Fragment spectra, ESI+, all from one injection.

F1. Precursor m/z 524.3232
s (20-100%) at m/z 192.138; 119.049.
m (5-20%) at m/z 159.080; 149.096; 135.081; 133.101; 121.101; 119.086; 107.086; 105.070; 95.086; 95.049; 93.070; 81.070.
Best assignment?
By mass alone: 149.096 C10H13O+, 135.081 C9H11O+, 133.101 C10H13+, 121.101 C9H13+, 119.086 C9H11+, 107.086 C8H11+, 105.070 C8H9+, 95.086 C7H11+, 95.049 C6H7O+, 93.070 C7H9+, 81.070 C6H9+. Ranked ion formulas (unconfirmed): C28H46NO8+ (92% of fragment height). Retention time: 8.0 min.

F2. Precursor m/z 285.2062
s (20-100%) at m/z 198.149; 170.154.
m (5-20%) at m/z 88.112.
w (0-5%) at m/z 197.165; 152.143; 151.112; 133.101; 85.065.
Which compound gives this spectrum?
Composition C16H29O4+; not identified further. This scan alone may not settle the call. Much of the strong signal is not assigned to this ion. Retention time: 8.2 min.

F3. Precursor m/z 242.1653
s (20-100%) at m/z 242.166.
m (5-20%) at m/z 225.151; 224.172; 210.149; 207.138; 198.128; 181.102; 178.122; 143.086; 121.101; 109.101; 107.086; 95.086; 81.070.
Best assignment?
By mass alone: 143.086 C11H11+, 121.101 C9H13+, 109.101 C8H13+, 107.086 C8H11+, 95.086 C7H11+, 81.070 C6H9+. Retention time: 8.5 min.

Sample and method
Source given for the study: environmental samples
Mass spectrometer: Q Exactive
Study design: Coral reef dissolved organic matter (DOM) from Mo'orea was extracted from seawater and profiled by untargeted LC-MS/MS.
Method: Q Exactive LC-MS/MS, PPL extract
Material: seawater DOM (PPL extract)
Setting: coral reef, Mo'orea
Data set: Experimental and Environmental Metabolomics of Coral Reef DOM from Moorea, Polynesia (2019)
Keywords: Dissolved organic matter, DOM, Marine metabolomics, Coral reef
